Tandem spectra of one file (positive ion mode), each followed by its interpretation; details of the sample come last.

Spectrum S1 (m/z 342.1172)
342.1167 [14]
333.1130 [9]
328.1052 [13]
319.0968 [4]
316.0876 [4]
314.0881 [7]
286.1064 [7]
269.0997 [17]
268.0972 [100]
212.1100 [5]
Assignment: Ranked ion formulas (unconfirmed): C19H20NO3S+ 0.31. RT 5.4 min.

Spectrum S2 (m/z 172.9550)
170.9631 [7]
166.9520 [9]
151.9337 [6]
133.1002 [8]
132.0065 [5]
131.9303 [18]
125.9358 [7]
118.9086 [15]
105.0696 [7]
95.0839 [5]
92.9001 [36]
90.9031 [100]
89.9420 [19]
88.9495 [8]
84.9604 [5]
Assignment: Likely inorganic or metal-containing ion. (p = 0.80). RT 5.2 min.

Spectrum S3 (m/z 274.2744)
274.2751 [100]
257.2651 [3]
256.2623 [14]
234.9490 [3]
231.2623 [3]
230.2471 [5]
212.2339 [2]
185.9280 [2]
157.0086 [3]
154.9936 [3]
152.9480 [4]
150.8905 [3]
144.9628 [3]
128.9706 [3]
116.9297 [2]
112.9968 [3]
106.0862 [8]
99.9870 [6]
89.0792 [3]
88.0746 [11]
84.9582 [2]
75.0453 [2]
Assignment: Ion formula C16H36NO2+; adduct and structure open. RT 4.4 min.

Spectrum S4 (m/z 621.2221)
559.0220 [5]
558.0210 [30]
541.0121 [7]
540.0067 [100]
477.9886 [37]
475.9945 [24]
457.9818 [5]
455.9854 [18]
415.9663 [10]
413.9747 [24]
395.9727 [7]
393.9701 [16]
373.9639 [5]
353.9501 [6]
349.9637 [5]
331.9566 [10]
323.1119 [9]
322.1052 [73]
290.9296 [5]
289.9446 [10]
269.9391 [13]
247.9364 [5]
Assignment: Best ion formula, uncertain: C34H34N2NaO8+. A better scan would help confirm this. Some main peaks are unassigned, so the spectrum may be mixed. RT 4.8 min.

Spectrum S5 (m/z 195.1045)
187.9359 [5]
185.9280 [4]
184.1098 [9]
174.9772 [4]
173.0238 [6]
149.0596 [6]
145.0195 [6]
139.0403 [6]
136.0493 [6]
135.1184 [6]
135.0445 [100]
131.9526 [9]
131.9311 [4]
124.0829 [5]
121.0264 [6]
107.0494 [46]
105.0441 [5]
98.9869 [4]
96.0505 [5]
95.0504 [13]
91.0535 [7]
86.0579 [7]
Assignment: No confident match or formula. RT 5.5 min.

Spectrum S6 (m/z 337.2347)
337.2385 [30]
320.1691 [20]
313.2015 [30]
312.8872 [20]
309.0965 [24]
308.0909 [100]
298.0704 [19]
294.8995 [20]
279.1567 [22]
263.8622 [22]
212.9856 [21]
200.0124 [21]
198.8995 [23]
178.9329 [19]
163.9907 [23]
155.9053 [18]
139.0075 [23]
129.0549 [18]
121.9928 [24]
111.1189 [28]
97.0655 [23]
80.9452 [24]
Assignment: Low-mass fragments fit 129.0549 C6H9O3+, 97.0655 C6H9O+. RT 5.6 min.

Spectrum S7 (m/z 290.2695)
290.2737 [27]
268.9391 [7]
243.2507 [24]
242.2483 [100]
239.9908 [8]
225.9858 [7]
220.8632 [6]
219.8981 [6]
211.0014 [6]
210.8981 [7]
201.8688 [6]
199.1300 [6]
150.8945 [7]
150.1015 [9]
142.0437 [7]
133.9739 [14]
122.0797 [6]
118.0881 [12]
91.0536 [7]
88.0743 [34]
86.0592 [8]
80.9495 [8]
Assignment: Best ion formula, uncertain: C16H36NO3+. (p = 0.72). RT 4.5 min.
Annotated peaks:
  242.2483 = C15H32NO+ (CH4O2 lost)
  91.0536 = C7H7+ (C9H29NO3 lost)
  86.0592 = C4H8NO+

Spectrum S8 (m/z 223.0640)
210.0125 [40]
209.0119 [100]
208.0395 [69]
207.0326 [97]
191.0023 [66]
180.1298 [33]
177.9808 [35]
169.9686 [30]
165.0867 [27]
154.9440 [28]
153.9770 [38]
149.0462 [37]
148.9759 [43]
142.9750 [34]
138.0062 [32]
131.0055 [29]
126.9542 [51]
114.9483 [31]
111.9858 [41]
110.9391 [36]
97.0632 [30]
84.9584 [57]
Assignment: Best ion formula, uncertain: C9H19S3+. A better scan would help confirm this. Some main peaks are unassigned, so the spectrum may be mixed. RT 4.5 min.

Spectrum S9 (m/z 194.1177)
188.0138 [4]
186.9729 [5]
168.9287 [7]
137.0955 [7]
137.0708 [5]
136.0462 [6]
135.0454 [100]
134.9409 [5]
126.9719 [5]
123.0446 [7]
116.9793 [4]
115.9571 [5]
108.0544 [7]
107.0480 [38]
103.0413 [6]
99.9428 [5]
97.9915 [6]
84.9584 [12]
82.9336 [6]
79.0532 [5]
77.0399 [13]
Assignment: Ion formula C11H16NO2+; adduct and structure open. A better scan would help confirm this. RT 4.9 min.

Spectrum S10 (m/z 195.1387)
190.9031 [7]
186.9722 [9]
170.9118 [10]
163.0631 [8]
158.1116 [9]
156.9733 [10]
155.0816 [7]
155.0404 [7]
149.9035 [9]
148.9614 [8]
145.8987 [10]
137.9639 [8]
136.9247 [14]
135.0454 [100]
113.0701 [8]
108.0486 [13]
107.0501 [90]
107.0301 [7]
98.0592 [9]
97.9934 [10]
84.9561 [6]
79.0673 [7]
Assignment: Best ion formula, uncertain: C12H19O2+. A better scan would help confirm this. Some main peaks are unassigned, so the spectrum may be mixed. RT 4.7 min.

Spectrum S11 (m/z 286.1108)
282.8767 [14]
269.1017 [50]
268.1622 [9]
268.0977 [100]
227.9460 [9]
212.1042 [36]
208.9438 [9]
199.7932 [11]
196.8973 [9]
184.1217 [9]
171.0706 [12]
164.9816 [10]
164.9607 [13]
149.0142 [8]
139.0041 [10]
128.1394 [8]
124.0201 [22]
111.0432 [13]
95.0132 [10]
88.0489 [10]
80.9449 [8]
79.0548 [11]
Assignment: Low-mass fragments fit 95.0132 C5H3O2+, 79.0548 C6H7+. RT 4.8 min.

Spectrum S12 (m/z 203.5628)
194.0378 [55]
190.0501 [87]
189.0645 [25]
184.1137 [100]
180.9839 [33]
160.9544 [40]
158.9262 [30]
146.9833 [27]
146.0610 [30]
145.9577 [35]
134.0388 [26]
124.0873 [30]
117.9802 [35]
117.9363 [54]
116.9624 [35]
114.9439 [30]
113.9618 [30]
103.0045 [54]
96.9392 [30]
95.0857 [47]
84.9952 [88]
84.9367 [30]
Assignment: Unassigned. RT 5.4 min.

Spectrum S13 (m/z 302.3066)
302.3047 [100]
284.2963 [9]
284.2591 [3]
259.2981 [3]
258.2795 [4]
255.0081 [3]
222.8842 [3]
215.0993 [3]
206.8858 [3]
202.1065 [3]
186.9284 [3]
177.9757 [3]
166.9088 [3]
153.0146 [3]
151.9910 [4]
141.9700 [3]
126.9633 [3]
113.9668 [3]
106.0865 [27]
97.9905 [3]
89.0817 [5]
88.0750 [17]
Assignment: Best ion formula, uncertain: C18H40NO2+. (p = 0.86). RT 5.1 min.
Possible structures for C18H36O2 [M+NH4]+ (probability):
  stearic acid, CCCCCCCCCCCCCCCCCC(=O)O (0.30)
  other (0.70)
Annotated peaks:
  302.3047 = precursor
  284.2963 = C18H38NO+ (H2O lost)
  258.2795 = C16H36NO+ (C2H4O lost)
  106.0865 = C4H12NO2+ (C14H28 lost)
  88.0750 = C4H10NO+

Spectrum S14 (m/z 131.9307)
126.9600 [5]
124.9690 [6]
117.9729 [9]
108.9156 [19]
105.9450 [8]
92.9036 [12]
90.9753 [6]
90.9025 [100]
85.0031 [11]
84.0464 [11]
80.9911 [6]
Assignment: Likely inorganic or metal-containing ion. (p = 0.80). RT 5.7 min.

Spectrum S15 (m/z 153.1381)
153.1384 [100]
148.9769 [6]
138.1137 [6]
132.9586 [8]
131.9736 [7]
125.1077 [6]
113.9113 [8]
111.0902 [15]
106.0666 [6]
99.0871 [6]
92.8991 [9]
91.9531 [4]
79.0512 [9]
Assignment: Ion formula C9H17N2+; adduct and structure open. A better scan would help confirm this. RT 5.2 min.

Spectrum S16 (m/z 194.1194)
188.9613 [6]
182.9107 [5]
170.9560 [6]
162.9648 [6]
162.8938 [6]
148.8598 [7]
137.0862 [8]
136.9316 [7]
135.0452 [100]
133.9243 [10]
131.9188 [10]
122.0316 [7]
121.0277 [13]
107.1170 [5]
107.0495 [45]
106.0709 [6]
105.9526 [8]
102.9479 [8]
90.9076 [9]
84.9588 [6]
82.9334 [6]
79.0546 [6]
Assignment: Losses from the precursor: C3H9N to 135.0452. Low-mass fragments fit 107.0495 C7H7O+, 79.0546 C6H7+. RT 5.6 min.

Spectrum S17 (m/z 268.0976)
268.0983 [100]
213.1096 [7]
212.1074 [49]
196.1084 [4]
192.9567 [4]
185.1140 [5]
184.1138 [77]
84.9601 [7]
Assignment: Ion formula C16H14NO3+; adduct and structure open. A better scan would help confirm this. RT 4.8 min.

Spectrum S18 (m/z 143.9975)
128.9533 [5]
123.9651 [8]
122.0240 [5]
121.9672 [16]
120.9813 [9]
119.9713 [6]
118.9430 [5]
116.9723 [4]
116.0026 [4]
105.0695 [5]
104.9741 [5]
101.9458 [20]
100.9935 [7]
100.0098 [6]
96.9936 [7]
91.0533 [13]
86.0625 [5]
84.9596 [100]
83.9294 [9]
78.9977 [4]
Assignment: Likely inorganic or metal-containing ion. (p = 0.65). RT 5.9 min.

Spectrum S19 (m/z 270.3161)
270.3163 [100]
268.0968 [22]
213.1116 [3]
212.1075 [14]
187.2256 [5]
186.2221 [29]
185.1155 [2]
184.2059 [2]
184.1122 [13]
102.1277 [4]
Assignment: Ion formula C18H40N+; adduct and structure open. A better scan would help confirm this. RT 5.4 min.

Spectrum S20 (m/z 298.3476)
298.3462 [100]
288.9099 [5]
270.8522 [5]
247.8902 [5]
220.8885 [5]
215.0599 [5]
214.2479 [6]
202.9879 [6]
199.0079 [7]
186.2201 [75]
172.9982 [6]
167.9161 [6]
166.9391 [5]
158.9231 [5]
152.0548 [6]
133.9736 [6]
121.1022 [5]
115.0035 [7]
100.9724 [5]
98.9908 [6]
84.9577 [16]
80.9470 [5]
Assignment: Best ion formula, uncertain: C20H44N+. RT 5.8 min.

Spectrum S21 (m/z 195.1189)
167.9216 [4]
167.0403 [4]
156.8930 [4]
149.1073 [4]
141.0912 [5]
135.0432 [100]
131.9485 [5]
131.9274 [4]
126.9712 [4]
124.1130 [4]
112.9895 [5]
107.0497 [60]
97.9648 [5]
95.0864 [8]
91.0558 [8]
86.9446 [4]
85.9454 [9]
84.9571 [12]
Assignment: Unassigned. RT 5.8 min.

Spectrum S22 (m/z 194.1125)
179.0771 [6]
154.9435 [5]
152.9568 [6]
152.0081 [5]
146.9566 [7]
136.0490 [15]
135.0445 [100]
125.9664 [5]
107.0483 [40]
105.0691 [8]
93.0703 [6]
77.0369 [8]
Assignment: Unassigned. RT 5.0 min.

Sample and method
Instrument: maXis
Run type: pooled QC
Method: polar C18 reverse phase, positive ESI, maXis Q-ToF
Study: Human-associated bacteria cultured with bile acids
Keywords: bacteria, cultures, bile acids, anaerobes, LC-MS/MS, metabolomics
